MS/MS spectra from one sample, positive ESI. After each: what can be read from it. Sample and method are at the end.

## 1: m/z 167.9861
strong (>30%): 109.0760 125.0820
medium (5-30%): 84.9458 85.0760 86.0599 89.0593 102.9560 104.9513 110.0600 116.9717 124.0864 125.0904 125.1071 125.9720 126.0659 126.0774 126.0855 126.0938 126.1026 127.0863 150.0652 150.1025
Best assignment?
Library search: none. Formula: undetermined. RT 10.3 min.

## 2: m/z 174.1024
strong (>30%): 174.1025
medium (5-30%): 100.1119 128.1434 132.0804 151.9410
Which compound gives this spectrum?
Ion formula probably C10H12N3+. A better scan would help confirm this. RT 10.3 min.

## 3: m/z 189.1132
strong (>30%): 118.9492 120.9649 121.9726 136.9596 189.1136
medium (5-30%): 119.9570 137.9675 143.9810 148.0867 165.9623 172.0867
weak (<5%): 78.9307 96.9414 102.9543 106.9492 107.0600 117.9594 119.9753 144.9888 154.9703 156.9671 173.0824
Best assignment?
Likely inorganic or metal-containing ion. RT 10.3 min.

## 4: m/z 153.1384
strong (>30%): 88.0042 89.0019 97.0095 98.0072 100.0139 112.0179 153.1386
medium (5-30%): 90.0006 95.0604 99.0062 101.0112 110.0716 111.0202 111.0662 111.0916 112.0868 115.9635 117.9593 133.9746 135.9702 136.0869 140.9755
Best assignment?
Composition C9H17N2+; not identified further. Another ion of the same compound would help confirm this. Much of the strong signal is not assigned to this ion. RT 10.3 min.

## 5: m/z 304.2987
strong (>30%): 304.2991 [C21H38N+ (precursor)]
medium (5-30%): 80.0495 [C5H6N+] 90.9765
weak (<5%): 71.0863 [C5H11+] 298.6865
What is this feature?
Composition C21H38N+; not identified further. Likely class: Pyridines and derivatives. A better scan would help confirm this. RT 10.3 min.

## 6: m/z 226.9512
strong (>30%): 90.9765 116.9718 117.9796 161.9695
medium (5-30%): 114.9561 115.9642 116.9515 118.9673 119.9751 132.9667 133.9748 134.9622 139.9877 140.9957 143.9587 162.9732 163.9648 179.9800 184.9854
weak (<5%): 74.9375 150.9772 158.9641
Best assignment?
Likely inorganic or metal-containing ion. RT 10.4 min.

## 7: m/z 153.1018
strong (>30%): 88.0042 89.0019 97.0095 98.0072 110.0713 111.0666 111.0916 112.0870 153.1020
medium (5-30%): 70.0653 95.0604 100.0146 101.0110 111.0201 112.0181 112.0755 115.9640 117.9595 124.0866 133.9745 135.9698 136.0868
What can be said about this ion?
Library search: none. Formula: undetermined. Losses from the precursor: C2H2O to 111.0916. RT 10.4 min.

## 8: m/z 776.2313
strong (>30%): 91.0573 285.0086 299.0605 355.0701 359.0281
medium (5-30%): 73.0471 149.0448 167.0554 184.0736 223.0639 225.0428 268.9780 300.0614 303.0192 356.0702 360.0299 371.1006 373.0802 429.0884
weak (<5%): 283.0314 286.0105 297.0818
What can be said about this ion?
Likely siloxane background ion. RT 10.4 min.

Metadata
Source: Homo sapiens
Acquired on: Q Exactive
Study design: NIST SRM-1950 human plasma reference material was extracted with 80% ethanol and run on five different C18 UHPLC columns with a Q-Exactive. The design compares column chemistry and particle size across a serial dilution series.
This injection: method: Kinetex 1.3 um C18; extract: 80% ethanol; dose: dilution factor 25; material: serum (NIST SRM 1950)
Data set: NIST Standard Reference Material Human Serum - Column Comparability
Tags: GNPS, NIST, Serum, Chromatography
